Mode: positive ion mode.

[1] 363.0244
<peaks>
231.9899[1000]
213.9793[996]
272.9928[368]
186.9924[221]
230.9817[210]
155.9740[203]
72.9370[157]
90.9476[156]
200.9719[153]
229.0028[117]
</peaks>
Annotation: Mass differences fit C5H8O4 to 230.9817, C6H10O5 to 200.9719, C6H8O6 to 186.9924. It comes off at 0.4 min.

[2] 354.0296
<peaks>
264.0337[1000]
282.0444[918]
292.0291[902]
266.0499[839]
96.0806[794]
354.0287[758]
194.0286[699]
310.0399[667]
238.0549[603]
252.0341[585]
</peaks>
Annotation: Mass differences fit CO2 to 310.0399. Small ions: 96.0806 C6H10N+. It comes off at 0.4 min.

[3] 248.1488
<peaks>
224.9270[1000]
230.1385[801] [C11H20NO4+ (loss of H2O)]
118.0861[729] [C5H12NO2+ (loss of C6H10O3)]
72.0808[694] [C4H10N+ (loss of C7H12O5)]
184.0960[489] [C9H14NO3+ (loss of C2H8O2)]
86.0964[437] [C5H12N+ (loss of C6H10O5)]
124.0868[431]
202.1068[410] [C9H16NO4+ (loss of C2H6O)]
176.1175[405]
99.0442[336] [C5H7O2+ (loss of C6H15NO3)]
</peaks>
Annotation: Best ion formula, uncertain: C11H22NO5+. Estimated probability 0.51. It comes off at 0.5 min.

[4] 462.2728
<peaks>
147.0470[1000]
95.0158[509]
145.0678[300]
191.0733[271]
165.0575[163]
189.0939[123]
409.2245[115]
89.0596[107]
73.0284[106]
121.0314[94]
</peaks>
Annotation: Small ions: 89.0596 C4H9O2+, 73.0284 C3H5O2+. It comes off at 3.2 min.

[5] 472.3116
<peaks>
89.0596[1000] [C4H9O2+]
133.0858[566] [C6H13O3+]
87.0440[440] [C4H7O2+]
129.0909[245] [C7H13O2+]
85.0647[218] [C5H9O+]
177.1121[196] [C8H17O4+]
173.1170[184] [C9H17O3+]
455.2846[122] [C21H43O10+ (loss of NH3)]
59.0493[100] [C3H7O+]
117.0910[85] [C6H13O2+]
</peaks>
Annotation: Tentatively C=CCOCCOCCOCCOCCOCCOCCOCCOCCOCCO (C21H42O10, [M+NH4]+). Likely class: Organooxygen compounds. Estimated probability 0.60. It comes off at 3.7 min.
Ranked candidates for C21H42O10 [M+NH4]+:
  C=CCOCCOCCOCCOCCOCCOCCOCCOCCOCCO, p=0.60
  other, p=0.40

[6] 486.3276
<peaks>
89.0596[1000] [C4H9O2+]
133.0858[682] [C6H13O3+]
57.0338[411] [C3H5O+]
177.1122[234] [C8H17O4+]
87.0440[209] [C4H7O2+]
187.1325[153] [C10H19O3+]
143.1066[125] [C8H15O2+]
85.0282[120] [C4H5O2+]
85.0648[101] [C5H9O+]
469.3014[99] [C22H45O10+ (loss of NH3)]
</peaks>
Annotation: Ion C22H48NO10+, likely [M+NH4]+ of C22H44O10; structure open. Likely class: Organooxygen compounds. Estimated probability 0.71. It comes off at 4.0 min.

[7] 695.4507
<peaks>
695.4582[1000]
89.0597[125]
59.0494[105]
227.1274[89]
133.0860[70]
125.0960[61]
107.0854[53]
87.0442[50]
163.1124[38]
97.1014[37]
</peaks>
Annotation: Small ions: 133.0860 C6H13O3+, 125.0960 C8H13O+, 107.0854 C8H11+, 97.1014 C7H13+, 89.0597 C4H9O2+, 87.0442 C4H7O2+, 59.0494 C3H7O+. It comes off at 6.3 min.

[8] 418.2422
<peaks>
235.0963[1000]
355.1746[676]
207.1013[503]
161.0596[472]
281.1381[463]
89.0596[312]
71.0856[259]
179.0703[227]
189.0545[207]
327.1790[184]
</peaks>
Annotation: Mass differences fit C3H9NO2 to 327.1790. Small ions: 89.0596 C4H9O2+, 71.0856 C5H11+. It comes off at 6.4 min.

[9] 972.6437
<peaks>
89.0596[1000] [C4H9O2+]
133.0858[681] [C6H13O3+]
87.0440[368] [C4H7O2+]
277.2158[294] [C18H29O2+]
233.1897[266] [C16H25O+]
177.1120[225] [C8H17O4+]
972.6452[173] [C48H94NO18+ (precursor)]
121.0646[143] [C8H9O+]
131.0702[142] [C6H11O3+]
147.0802[124] [C10H11O+]
</peaks>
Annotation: Ion C48H94NO18+, likely [M+NH4]+ of C48H90O18; structure open. Estimated probability 0.71. It comes off at 6.6 min.
Ranked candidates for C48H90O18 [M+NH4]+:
  CC(C)(C)CC(C)(C)c1ccc(OCCOCCOCCOCCOCCOCCOCCOCCOCCOCCOCCOCCOCCOCCOCCOCCOCCO)cc1, p=0.41
  CCCCCCCCc1ccc(OCCOCCOCCOCCOCCOCCOCCOCCOCCOCCOCCOCCOCCOCCOCCOCCOCCO)cc1, p=0.09
  other, p=0.50

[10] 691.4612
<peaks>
89.0596[1000] [C4H9O2+]
133.0858[645] [C6H13O3+]
57.0701[501] [C4H9+]
277.2159[288] [C18H29O2+]
87.0440[275] [C4H7O2+]
233.1898[235] [C16H25O+]
177.1122[178] [C8H17O4+]
121.0647[172] [C8H9O+]
147.0803[115] [C10H11O+]
165.0908[105] [C10H13O2+]
</peaks>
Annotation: Tentatively Octoxynol-11, CC(C)(C)CC(C)(C)c1ccc(OCCOCCOCCOCCOCCOCCOCCOCCOCCOCCOCCO)cc1 (C36H66O12, [M+H]+). Likely class: Benzene and substituted derivatives. Estimated probability 0.53. It comes off at 6.6 min.
Ranked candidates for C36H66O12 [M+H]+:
  Octoxynol-11, CC(C)(C)CC(C)(C)c1ccc(OCCOCCOCCOCCOCCOCCOCCOCCOCCOCCOCCO)cc1, p=0.53
  CCCCCCCCc1ccc(OCCOCCOCCOCCOCCOCCOCCOCCOCCOCCOCCO)cc1, p=0.05
  other, p=0.42

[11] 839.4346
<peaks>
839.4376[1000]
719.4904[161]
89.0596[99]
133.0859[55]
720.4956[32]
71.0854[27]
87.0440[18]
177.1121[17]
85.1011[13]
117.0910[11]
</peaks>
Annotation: Small ions: 133.0859 C6H13O3+, 117.0910 C6H13O2+, 89.0596 C4H9O2+, 87.0440 C4H7O2+, 85.1011 C6H13+, 71.0854 C5H11+. It comes off at 6.9 min.

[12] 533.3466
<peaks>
135.0803[1000] [C9H11O+]
265.1796[960] [C16H25O3+ (piece *C(C)(C)c1ccc(OCC(O)COCCCC)cc1)]
533.3417[450] [C31H49O7+ (precursor)]
173.0959[196] [C12H13O+]
131.1066[145] [C7H15O2+]
75.0440[136] [C3H7O2+]
309.2055[109] [C18H29O4+ (piece *C(C)(C)c1ccc(OCC(O)COCCOCCCC)cc1)]
266.1830[81]
175.1116[58] [C12H15O+]
191.1065[46] [C12H15O2+]
</peaks>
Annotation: Likely CCCCOCCOCC(O)COc1ccc(C(C)(C)c2ccc(OCC(O)COCCCC)cc2)cc1 (C31H48O7, [M+H]+). Likely class: Benzene and substituted derivatives. Estimated probability 0.74. It comes off at 7.2 min.
Ranked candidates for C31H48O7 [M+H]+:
  CCCCOCCOCC(O)COc1ccc(C(C)(C)c2ccc(OCC(O)COCCCC)cc2)cc1, p=0.74
  other, p=0.26

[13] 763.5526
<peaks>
763.5516[1000] [C39H80NaO12+ (precursor)]
643.4736[15] [C34H68NaO9+ (loss of C5H12O3)]
89.0595[6] [C4H9O2+]
71.0856[5] [C5H11+]
</peaks>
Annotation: Ion C39H80NaO12+, likely [M+Na]+ of C39H80O12; structure open. Likely class: Organooxygen compounds. This ion alone may not settle the call. Estimated probability 0.85. It comes off at 8.9 min.

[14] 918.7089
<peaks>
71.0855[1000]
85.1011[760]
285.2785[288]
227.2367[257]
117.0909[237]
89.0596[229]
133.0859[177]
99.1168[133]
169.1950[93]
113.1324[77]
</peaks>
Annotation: Small ions: 169.1950 C12H25+, 133.0859 C6H13O3+, 117.0909 C6H13O2+, 113.1324 C8H17+, 99.1168 C7H15+, 89.0596 C4H9O2+, 85.1011 C6H13+, 71.0855 C5H11+. It comes off at 9.2 min.

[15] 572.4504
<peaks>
467.3725[1000] [C28H51O5+ (loss of C4H11NO2)]
383.3147[997] [C23H43O4+ (loss of C9H19NO3)]
299.1855[977] [C16H27O5+]
109.1012[597] [C8H13+]
71.0855[567] [C5H11+]
57.0702[454] [C4H9+]
71.0493[365] [C4H7O+]
67.0542[344] [C5H7+]
85.1012[291] [C6H13+]
95.0855[240] [C7H11+]
</peaks>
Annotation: Best ion formula, uncertain: C32H62NO7+. It comes off at 9.9 min.

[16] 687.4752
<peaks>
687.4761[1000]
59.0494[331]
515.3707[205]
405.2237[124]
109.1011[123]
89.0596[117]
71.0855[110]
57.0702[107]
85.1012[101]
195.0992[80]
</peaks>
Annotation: Small ions: 109.1011 C8H13+, 89.0596 C4H9O2+, 85.1012 C6H13+, 71.0855 C5H11+, 59.0494 C3H7O+, 57.0702 C4H9+. It comes off at 9.9 min.

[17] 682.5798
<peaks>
59.0494[1000] [C3H7O+]
71.0855[810] [C5H11+]
57.0701[679] [C4H9+]
85.1011[536] [C6H13+]
117.0908[281] [C6H13O2+]
311.2937[173] [C20H39O2+]
313.3093[172] [C20H41O2+]
401.2295[134]
97.1011[129] [C7H13+]
255.2689[125] [C17H35O+]
</peaks>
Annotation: Ion C37H80NO9+, likely [M+NH4]+ of C37H76O9; structure open. Likely class: Organooxygen compounds. Estimated probability 0.89. It comes off at 10.1 min.
Ranked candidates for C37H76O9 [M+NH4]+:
  CCCCCCCCCCCCCOCC(C)OCC(C)OCC(C)OCC(C)OCC(C)OCC(C)OCC(C)OCC(C)O (in silico), p=0.13
  CCCCCCCCCCCCCCCOCC(C)OCC(C)OCC(C)OCC(C)OCC(C)OCC(C)OCCOCCO, p=0.06
  other, p=0.81

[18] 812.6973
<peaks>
227.1276[1000] [C12H19O4+]
511.3986[787] [C30H55O6+]
125.0961[407] [C8H13O+]
189.1120[404] [C9H17O4+]
59.0494[375] [C3H7O+]
97.1012[353] [C7H13+]
71.0855[313] [C5H11+]
57.0701[286] [C4H9+]
607.5674[260] [C39H75O4+]
85.1011[249] [C6H13+]
</peaks>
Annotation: Best ion formula, uncertain: C48H94NO8+. It comes off at 10.2 min.

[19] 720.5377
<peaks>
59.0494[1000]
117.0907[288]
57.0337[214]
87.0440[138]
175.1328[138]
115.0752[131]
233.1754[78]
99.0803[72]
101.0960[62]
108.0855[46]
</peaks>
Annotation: Small ions: 117.0907 C6H13O2+, 115.0752 C6H11O2+, 101.0960 C6H13O+, 99.0803 C6H11O+, 87.0440 C4H7O2+, 59.0494 C3H7O+, 57.0337 C3H5O+. Ranked ion formulas (unconfirmed): C40H75NNaO8+ 0.12. It comes off at 10.3 min.

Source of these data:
Source given for the study: built environment
Mass spectrometer: Q Exactive
Sample metadata: material: metal surface swab; surface location: garbage_can; setting: office building; extract: 50% ethanol; method: C18 positive ESI Q Exactive Plus
Title: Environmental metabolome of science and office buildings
